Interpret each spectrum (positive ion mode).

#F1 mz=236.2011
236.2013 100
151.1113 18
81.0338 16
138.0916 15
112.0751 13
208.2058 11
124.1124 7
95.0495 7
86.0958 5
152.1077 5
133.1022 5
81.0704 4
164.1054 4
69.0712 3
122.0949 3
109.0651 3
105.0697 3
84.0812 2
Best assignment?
Likely the lipid FA 10:2 amide of piperidine (C15H25NO, [M+H]+). (p = 0.76). Observed at 7.1 min.
Assigned peaks: 81.0338 C5H5O+ | 81.0704 C6H9+ | 84.0812 C5H10N+ | 86.0958 C5H12N+ | 95.0495 C6H7O+ | 105.0697 C8H9+ | 109.0651 C7H9O+ | 112.0751 C6H10NO+ | 124.1124 C8H14N+ | 133.1022 C10H13+ | 138.0916 C8H12NO+ (loss of C7H14) | 151.1113 C10H15O+ (loss of C5H11N) | 152.1077 C9H14NO+ (loss of C6H12) | 208.2058 C14H26N+ (loss of CO) | 236.2013 C15H26NO+ (precursor)

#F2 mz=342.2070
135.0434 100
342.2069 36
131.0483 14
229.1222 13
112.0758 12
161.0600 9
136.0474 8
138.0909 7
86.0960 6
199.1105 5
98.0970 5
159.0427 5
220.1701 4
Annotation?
Composition C21H28NO3+; not identified further. Class: Benzodioxoles. A better scan would help confirm this. (p = 0.98). Observed at 7.2 min.
Assigned peaks: 86.0960 C5H12N+ | 98.0970 C6H12N+ | 112.0758 C6H10NO+ | 135.0434 C8H7O2+ | 138.0909 C8H12NO+ | 161.0600 C10H9O2+ | 220.1701 C14H22NO+ | 229.1222 C15H17O2+ | 342.2069 C21H28NO3+ (precursor)

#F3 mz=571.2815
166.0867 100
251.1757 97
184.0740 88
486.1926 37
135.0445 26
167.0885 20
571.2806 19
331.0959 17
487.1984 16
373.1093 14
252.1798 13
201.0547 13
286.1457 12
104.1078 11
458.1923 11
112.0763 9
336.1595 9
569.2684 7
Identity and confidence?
By mass alone: 166.0867 C9H12NO2+, 112.0763 C6H10NO+. Observed at 7.3 min.

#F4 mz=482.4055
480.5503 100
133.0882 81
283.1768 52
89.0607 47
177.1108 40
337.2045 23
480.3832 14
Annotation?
Composition C25H56NO7+; not identified further. A better scan would help confirm this. Observed at 8.2 min.

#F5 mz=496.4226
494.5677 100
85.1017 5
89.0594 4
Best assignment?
Best ion formula, uncertain: C26H58NO7+. A better scan would help confirm this. Much of the strong signal is not assigned to this ion. Observed at 8.5 min.

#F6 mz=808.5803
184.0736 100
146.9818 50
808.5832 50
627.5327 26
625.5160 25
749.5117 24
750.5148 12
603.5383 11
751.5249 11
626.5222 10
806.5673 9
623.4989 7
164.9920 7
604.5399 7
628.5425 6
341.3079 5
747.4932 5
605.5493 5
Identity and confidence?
Best ion formula, uncertain: C46H81NO8P+. What was isolated is the M+2 isotope of that ion. (p = 0.53). Observed at 8.8 min.

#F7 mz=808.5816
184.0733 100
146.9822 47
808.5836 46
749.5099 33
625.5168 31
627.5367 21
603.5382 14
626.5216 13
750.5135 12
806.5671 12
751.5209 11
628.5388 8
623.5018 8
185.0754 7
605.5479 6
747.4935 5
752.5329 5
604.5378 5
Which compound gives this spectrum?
Best ion formula, uncertain: C44H84NNaO8P+. Class: Glycerophospholipids. Another ion of the same compound would help confirm this. (p = 0.88). Observed at 8.8 min.
Assigned peaks: 146.9822 C2H5NaO4P+ | 603.5382 C42H69NO+• | 605.5479 C37H74NaO4+ | 627.5367 C41H71O4+ | 749.5099 C41H75NaO8P+ (loss of C3H9N) | 808.5836 C44H84NNaO8P+ (precursor)

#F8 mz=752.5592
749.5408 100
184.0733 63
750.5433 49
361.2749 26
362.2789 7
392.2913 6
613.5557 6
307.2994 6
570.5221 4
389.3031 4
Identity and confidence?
Best ion formula, uncertain: C43H79NO7P+. Observed at 8.8 min.

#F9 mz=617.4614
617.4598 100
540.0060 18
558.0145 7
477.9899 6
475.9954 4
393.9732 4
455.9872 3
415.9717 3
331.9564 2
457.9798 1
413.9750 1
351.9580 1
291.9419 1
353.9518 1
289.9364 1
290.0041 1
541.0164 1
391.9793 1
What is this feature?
Best ion formula, uncertain: C37H62NO6+. What was isolated is the M+1 isotope of that ion. Observed at 8.9 min.

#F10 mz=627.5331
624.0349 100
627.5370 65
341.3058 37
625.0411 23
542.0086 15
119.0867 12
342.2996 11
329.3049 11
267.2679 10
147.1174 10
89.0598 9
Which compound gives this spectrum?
By mass alone: 147.1174 C11H15+, 89.0598 C4H9O2+. Observed at 9.3 min.

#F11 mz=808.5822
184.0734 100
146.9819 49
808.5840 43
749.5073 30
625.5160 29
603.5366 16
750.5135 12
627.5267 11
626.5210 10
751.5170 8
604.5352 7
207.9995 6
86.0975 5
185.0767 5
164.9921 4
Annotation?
Best ion formula, uncertain: C44H84NNaO8P+. Another ion of the same compound would help confirm this. (p = 0.80). Observed at 9.5 min.
Assigned peaks: 86.0975 C5H12N+ | 146.9819 C2H5NaO4P+ | 164.9921 C2H7NaO5P+ | 603.5366 C39H71O4+ | 749.5073 C41H75NaO8P+ (loss of C3H9N) | 808.5840 C44H84NNaO8P+ (precursor)

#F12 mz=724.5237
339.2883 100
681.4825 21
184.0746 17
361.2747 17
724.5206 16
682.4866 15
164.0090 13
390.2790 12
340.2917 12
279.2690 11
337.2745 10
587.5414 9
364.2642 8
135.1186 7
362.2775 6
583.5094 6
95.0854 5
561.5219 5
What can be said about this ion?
Best ion formula, uncertain: C39H76NNaO7P+. Class: Glycerophospholipids. (p = 0.69). Observed at 9.5 min.
Assigned peaks: 95.0854 C7H11+ | 164.0090 C2H8NNaO4P+ | 279.2690 C19H35O+ | 337.2745 C21H37O3+ | 339.2883 C19H40NaO3+ | 361.2747 C23H37O3+ | 364.2642 C25H34NO+ | 390.2790 C27H36NO+ | 561.5219 C35H70NaO3+ | 681.4825 C37H71NaO7P+ (loss of C2H5N) | 724.5206 C39H76NNaO7P+ (precursor)

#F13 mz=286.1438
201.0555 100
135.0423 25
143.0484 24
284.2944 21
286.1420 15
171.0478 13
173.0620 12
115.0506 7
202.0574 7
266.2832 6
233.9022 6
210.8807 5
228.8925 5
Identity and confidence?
Ranked ion formulas (unconfirmed): C17H20NO3+ (score 0.16, explains 22%). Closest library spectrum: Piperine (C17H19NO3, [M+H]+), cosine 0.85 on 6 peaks; too weak to name it. Observed at 9.8 min.

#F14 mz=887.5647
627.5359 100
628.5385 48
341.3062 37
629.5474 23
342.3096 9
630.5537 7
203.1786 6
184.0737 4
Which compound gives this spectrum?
Likely formula C45H85O13P ([M+Na]+, ion C45H85NaO13P+). Class: Glycerophospholipids. A better scan would help confirm this. (p = 0.91). Observed at 9.8 min.
Assigned peaks: 341.3062 C21H41O3+ | 627.5359 C41H71O4+ | 629.5474 C39H74NaO4+

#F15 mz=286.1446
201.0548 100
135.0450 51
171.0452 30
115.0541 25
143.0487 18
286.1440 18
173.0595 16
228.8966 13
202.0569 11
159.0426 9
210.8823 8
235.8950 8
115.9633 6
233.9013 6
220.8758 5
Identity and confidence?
Best ion formula, uncertain: C17H20NO3+. A better scan would help confirm this. (p = 0.81). Observed at 10.0 min.
Assigned peaks: 115.0541 C9H7+ | 135.0450 C8H7O2+ | 143.0487 C10H7O+ | 173.0595 C11H9O2+ | 201.0548 C12H9O3+ (loss of C5H11N) | 286.1440 C17H20NO3+ (precursor)

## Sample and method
Source given for the study: food metagenome
MS platform: maXis
Method: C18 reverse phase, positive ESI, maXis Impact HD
Extract: ethanol-water
Material: food
Study: GFOP - Food - Plate1-26;28
Tags: Food, Global FoodOmics, GFOP, Beverage
